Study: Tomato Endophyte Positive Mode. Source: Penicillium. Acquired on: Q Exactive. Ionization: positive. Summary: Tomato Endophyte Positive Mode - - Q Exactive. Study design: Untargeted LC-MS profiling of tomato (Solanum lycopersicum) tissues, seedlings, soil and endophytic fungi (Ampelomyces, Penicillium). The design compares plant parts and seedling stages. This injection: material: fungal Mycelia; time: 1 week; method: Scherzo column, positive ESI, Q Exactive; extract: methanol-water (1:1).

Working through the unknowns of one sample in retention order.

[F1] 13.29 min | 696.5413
79.0544;6 (C6H7+)
81.0701;6 (C6H9+)
82.0653;4
83.0857;3
91.0543;5 (C7H7+)
93.0700;7 (C7H9+)
94.0652;11 (C6H8N+)
95.0730;4
95.0856;6 (C7H11+)
96.0808;4 (C6H10N+)
105.0701;4
107.0856;4
119.0856;5 (C9H11+)
121.1013;5 (C9H13+)
133.1013;4
245.2263;4 (C18H29+)
250.2529;6 (C17H32N+)
262.2529;100 (C18H32N+)
272.2583;4 (C16H34NO2+)
280.2630;6 (C18H34NO+)
516.4778;17 (C34H62NO2+ (loss of C6H12O6))
518.4933;6 (C34H64NO2+ (loss of C6H10O6))
534.4883;3
Result: Tentatively the lipid HexCer 34:3;O2 (C40H73NO8, [M+H]+). Confidence 0.56.

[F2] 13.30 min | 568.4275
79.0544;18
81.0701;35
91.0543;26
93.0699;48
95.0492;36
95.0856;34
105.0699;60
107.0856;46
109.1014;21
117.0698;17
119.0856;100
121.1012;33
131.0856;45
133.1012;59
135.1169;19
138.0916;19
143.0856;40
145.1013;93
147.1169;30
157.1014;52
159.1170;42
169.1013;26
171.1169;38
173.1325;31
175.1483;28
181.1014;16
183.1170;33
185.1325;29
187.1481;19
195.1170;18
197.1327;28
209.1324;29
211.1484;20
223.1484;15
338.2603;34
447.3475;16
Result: By mass alone: 173.1325 C13H17+, 171.1169 C13H15+, 169.1013 C13H13+, 159.1170 C12H15+, 157.1014 C12H13+, 147.1169 C11H15+, 145.1013 C11H13+, 143.0856 C11H11+, 138.0916 C8H12NO+, 135.1169 C10H15+, 133.1012 C10H13+, 131.0856 C10H11+, 121.1012 C9H13+, 119.0856 C9H11+, 117.0698 C9H9+, 109.1014 C8H13+, 107.0856 C8H11+, 105.0699 C8H9+, 95.0856 C7H11+, 95.0492 C6H7O+, 93.0699 C7H9+, 91.0543 C7H7+, 81.0701 C6H9+, 79.0544 C6H7+. Commonly read as 91.0543 (benzyl or tropylium), though other structures fit. Formula candidates: C36H59NO2P+ (100% of fragment height). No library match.

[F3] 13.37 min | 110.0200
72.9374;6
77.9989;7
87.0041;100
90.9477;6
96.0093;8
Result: Probably not a sample metabolite as such: magnesium adduct ion, MgC2H4N3O+. Confidence 0.92.

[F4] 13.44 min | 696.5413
79.0545;5 (C6H7+)
81.0701;7 (C6H9+)
82.0653;4 (C5H8N+)
91.0543;5 (C7H7+)
93.0700;6 (C7H9+)
94.0652;11 (C6H8N+)
95.0730;4
95.0856;6 (C7H11+)
96.0808;5 (C6H10N+)
105.0700;4
107.0856;4 (C8H11+)
119.0856;5 (C9H11+)
121.1013;5 (C9H13+)
133.1012;3
135.1168;3
245.2265;4 (C18H29+)
250.2531;6 (C17H32N+)
262.2529;100 (C18H32N+)
272.2583;4 (C16H34NO2+)
280.2631;5 (C18H34NO+)
516.4780;17 (C34H62NO2+ (loss of C6H12O6))
518.4929;5 (C34H64NO2+ (loss of C6H10O6))
534.4888;4
Result: Tentatively the lipid HexCer 34:3;O2 (C40H73NO8, [M+H]+). Confidence 0.56.

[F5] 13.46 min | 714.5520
79.0544;6 (C6H7+)
81.0701;7 (C6H9+)
82.0653;4
83.0857;4
91.0543;5 (C7H7+)
93.0700;7 (C7H9+)
94.0652;10 (C6H8N+)
95.0730;4
95.0856;6 (C7H11+)
96.0809;4 (C6H10N+)
105.0700;4
107.0856;4 (C8H11+)
109.1013;3
119.0857;5 (C9H11+)
121.1013;6 (C9H13+)
135.1168;3
245.2264;4 (C18H29+)
250.2531;7 (C17H32N+)
262.2529;100 (C18H32N+)
272.2581;5 (C16H34NO2+)
280.2633;7 (C18H34NO+)
504.4782;4
516.4778;19 (C34H62NO2+ (loss of C6H14O7))
518.4943;4
534.4878;10 (C34H64NO3+ (loss of C6H12O6))
Result: Tentatively the lipid HexCer 34:2;O3 (C40H75NO9, [M+H]+). Confidence 0.62.

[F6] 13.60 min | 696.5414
79.0544;6 (C6H7+)
81.0700;6 (C6H9+)
82.0653;4 (C5H8N+)
83.0856;3
91.0543;5 (C7H7+)
93.0700;6 (C7H9+)
94.0652;10 (C6H8N+)
95.0731;4
95.0855;6 (C7H11+)
96.0808;4 (C6H10N+)
105.0700;4 (C8H9+)
107.0856;4
119.0856;4 (C9H11+)
121.1013;4 (C9H13+)
133.1012;3
245.2264;4 (C18H29+)
250.2529;6 (C17H32N+)
262.2528;100 (C18H32N+)
272.2583;4 (C16H34NO2+)
280.2632;5 (C18H34NO+)
516.4779;18 (C34H62NO2+ (loss of C6H12O6))
518.4935;6 (C34H64NO2+ (loss of C6H10O6))
534.4885;4
Result: Tentatively the lipid HexCer 34:3;O2 (C40H73NO8, [M+H]+). Confidence 0.56.

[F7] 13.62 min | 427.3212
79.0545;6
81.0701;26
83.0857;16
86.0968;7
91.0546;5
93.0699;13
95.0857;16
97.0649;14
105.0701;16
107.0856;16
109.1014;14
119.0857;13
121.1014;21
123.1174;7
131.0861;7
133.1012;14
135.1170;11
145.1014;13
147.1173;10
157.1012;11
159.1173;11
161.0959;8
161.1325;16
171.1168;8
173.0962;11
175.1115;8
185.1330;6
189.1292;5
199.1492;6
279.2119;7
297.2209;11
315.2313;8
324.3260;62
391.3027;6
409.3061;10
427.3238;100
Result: By mass alone: 171.1168 C13H15+, 161.1325 C12H17+, 159.1173 C12H15+, 157.1012 C12H13+, 147.1173 C11H15+, 145.1014 C11H13+, 135.1170 C10H15+, 133.1012 C10H13+, 131.0861 C10H11+, 123.1174 C9H15+, 121.1014 C9H13+, 119.0857 C9H11+, 109.1014 C8H13+, 107.0856 C8H11+, 105.0701 C8H9+, 97.0649 C6H9O+, 95.0857 C7H11+, 93.0699 C7H9+, 91.0546 C7H7+, 86.0968 C5H12N+, 83.0857 C6H11+, 81.0701 C6H9+, 79.0545 C6H7+. No formula scored well. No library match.

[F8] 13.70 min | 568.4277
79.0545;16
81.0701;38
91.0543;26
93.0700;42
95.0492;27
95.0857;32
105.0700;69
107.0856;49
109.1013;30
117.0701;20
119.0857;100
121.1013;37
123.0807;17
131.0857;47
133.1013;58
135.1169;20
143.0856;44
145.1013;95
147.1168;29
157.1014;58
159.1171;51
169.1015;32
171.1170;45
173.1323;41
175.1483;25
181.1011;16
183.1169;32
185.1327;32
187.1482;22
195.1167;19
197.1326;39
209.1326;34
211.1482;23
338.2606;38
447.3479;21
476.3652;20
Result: By mass alone: 173.1323 C13H17+, 171.1170 C13H15+, 169.1015 C13H13+, 159.1171 C12H15+, 157.1014 C12H13+, 147.1168 C11H15+, 145.1013 C11H13+, 143.0856 C11H11+, 135.1169 C10H15+, 133.1013 C10H13+, 131.0857 C10H11+, 123.0807 C8H11O+, 121.1013 C9H13+, 119.0857 C9H11+, 117.0701 C9H9+, 109.1013 C8H13+, 107.0856 C8H11+, 105.0700 C8H9+, 95.0857 C7H11+, 95.0492 C6H7O+, 93.0700 C7H9+, 91.0543 C7H7+, 81.0701 C6H9+, 79.0545 C6H7+. Commonly read as 91.0543 (benzyl or tropylium), though other structures fit. Formula candidates: C36H59NO2P+ (100% of fragment height). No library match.

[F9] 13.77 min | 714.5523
79.0544;5 (C6H7+)
81.0701;8 (C6H9+)
82.0653;4
83.0857;4
91.0543;4 (C7H7+)
93.0699;7 (C7H9+)
94.0652;10 (C6H8N+)
95.0730;4
95.0856;7 (C7H11+)
96.0807;4 (C6H10N+)
105.0700;4
107.0855;4 (C8H11+)
109.1013;3
119.0855;5 (C9H11+)
121.1012;6 (C9H13+)
133.1012;3
135.1169;4
233.2266;3
245.2267;4 (C18H29+)
250.2529;7 (C17H32N+)
262.2528;100 (C18H32N+)
272.2584;4 (C16H34NO2+)
280.2633;6 (C18H34NO+)
504.4791;3
516.4777;20 (C34H62NO2+ (loss of C6H14O7))
518.4938;4
534.4885;10 (C34H64NO3+ (loss of C6H12O6))
Result: Tentatively the lipid HexCer 34:2;O3 (C40H75NO9, [M+H]+). Confidence 0.62.

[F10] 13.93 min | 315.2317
71.0859;3 (C5H11+)
79.0545;4 (C6H7+)
81.0701;9 (C6H9+)
83.0857;14 (C6H11+)
91.0543;4 (C7H7+)
93.0700;15 (C7H9+)
95.0856;9 (C7H11+)
97.1013;4 (C7H13+)
105.0700;7 (C8H9+)
107.0856;15 (C8H11+)
109.1012;3 (C8H13+)
117.0704;3 (C9H9+ (loss of C12H22O2))
119.0854;5 (C9H11+ (loss of C12H20O2))
121.1012;7 (C9H13+ (loss of C12H18O2))
131.0858;6 (C10H11+ (loss of C11H20O2))
133.0650;2 (C9H9O+ (loss of C12H22O))
133.1013;4 (C10H13+ (loss of C11H18O2))
135.1172;4 (C10H15+ (loss of C11H16O2))
143.0856;6 (C11H11+ (loss of C10H20O2))
145.0648;2 (C10H9O+ (loss of C11H22O))
145.1013;7 (C11H13+ (loss of C10H18O2))
147.1168;5 (C11H15+ (loss of C10H16O2))
149.1327;15 (C11H17+ (loss of C10H14O2))
157.1015;5 (C12H13+ (loss of C9H18O2))
159.1173;2 (C12H15+ (loss of C9H16O2))
163.1481;2 (C12H19+ (loss of C9H12O2))
171.0801;3 (C12H11O+ (loss of C9H20O))
171.1176;3 (C13H15+ (loss of C8H16O2))
173.0964;4 (C12H13O+ (loss of C9H18O))
185.1328;5 (C14H17+ (loss of C7H14O2))
191.1070;3 (C12H15O2+ (loss of C9H16))
199.1483;5 (C15H19+ (loss of C6H12O2))
227.1438;2 (C16H19O+ (loss of C5H12O))
296.3306;19
297.3343;22
315.2318;100 (precursor)
Result: Tentative composition C21H31O2+. Confidence 0.70.

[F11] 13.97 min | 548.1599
114.0374;6 (C5H8NS+)
116.0495;9 (C8H6N+)
143.0605;54 (C9H7N2+)
160.0429;8 (C6H10NO2S+)
171.0553;8
189.0661;43 (C10H9N2O2+)
216.0771;9
217.0611;75
304.1077;100
332.1028;4
Result: C27H26N5O6S+; most likely C27H25N5O6S as [M+H]+. No structure assigned. Likely class: Peptidomimetics. Confidence 0.99.
Candidates for C27H25N5O6S [M+H]+, with the chance of each: CC1(C)SC2C(NC(=O)C(NC(=O)c3cnc(-c4ccccc4)[nH]c3=O)c3ccccc3)C(=O)N2C1C(=O)O (in silico) 0.12; none of these 0.88

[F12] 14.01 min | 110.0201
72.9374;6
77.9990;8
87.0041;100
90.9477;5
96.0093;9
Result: Probably not a sample metabolite as such: magnesium adduct ion, MgC2H4N3O+. Confidence 0.92.

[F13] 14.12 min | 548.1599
114.0373;4 (C5H8NS+)
116.0495;6 (C8H6N+)
143.0605;35 (C9H7N2+)
160.0428;7 (C6H10NO2S+)
171.0552;6
189.0660;30 (C10H9N2O2+)
216.0770;9
217.0610;55
304.1075;100
332.1033;4
Result: C27H26N5O6S+; most likely C27H25N5O6S as [M+H]+. No structure assigned. Likely class: Peptidomimetics. Confidence 0.99.
Candidates for C27H25N5O6S [M+H]+, with the chance of each: CC1(C)SC2C(NC(=O)C(NC(=O)c3cnc(-c4ccccc4)[nH]c3=O)c3ccccc3)C(=O)N2C1C(=O)O (in silico) 0.12; none of these 0.88

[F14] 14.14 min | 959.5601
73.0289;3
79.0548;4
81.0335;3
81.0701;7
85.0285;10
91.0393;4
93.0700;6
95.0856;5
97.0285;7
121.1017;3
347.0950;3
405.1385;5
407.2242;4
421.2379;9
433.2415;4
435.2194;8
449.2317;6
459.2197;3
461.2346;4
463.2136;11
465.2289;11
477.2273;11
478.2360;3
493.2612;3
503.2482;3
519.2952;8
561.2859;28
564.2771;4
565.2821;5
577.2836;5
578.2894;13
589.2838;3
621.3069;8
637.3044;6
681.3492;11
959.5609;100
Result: By mass alone: 121.1017 C9H13+, 97.0285 C5H5O2+, 95.0856 C7H11+, 93.0700 C7H9+, 91.0393 C3H7O3+, 85.0285 C4H5O2+, 81.0701 C6H9+, 81.0335 C5H5O+, 79.0548 C6H7+, 73.0289 C3H5O2+. No formula scored well. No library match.

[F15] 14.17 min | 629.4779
79.0546;3 (C6H7+)
81.0700;15 (C6H9+)
83.0859;2 (C6H11+)
91.0545;2 (C7H7+)
93.0699;5 (C7H9+)
95.0856;14 (C7H11+)
105.0700;4 (C8H9+)
107.0856;7 (C8H11+)
109.1013;11 (C8H13+)
119.0858;5 (C9H11+)
121.1013;7 (C9H13+)
123.1168;5 (C9H15+)
131.0860;2 (C10H11+)
133.1017;4 (C10H13+)
135.1168;6 (C10H15+)
137.1329;2 (C10H17+)
145.1023;3
147.1166;4 (C11H15+)
149.1325;5 (C11H17+)
159.1174;3 (C12H15+)
161.1334;3 (C12H17+)
163.1484;4 (C12H19+)
173.1331;2 (C13H17+)
175.1494;1
187.1491;3 (C14H19+)
189.1646;2 (C14H21+)
191.1810;1
201.1652;2
203.1795;1 (C15H23+)
213.1651;1
217.1953;1 (C16H25+)
317.1741;4 (C19H25O4+)
317.2107;2 (C20H29O3+)
373.2380;1
611.5619;1
629.4769;100 (precursor)
Result: Tentative composition C37H66NaO6+.

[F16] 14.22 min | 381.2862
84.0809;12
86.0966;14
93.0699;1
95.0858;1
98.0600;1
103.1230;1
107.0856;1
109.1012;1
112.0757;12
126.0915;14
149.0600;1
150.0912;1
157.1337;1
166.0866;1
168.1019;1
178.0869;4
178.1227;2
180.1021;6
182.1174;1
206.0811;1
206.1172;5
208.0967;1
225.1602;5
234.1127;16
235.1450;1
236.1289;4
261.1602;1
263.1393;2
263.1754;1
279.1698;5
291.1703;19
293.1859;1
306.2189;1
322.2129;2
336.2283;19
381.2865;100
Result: Neutral losses: C2H7N to 336.2283. By mass alone: 166.0866 C9H12NO2+, 157.1337 C8H17N2O+, 126.0915 C7H12NO+, 112.0757 C6H10NO+, 109.1012 C8H13+, 86.0966 C5H12N+, 84.0809 C5H10N+. Commonly read as 86.0966 (leucine or isoleucine immonium), 84.0809 (lysine or pipecolate immonium), though other structures fit. Formula candidates: C20H37N4O3+ (80% of fragment height). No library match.
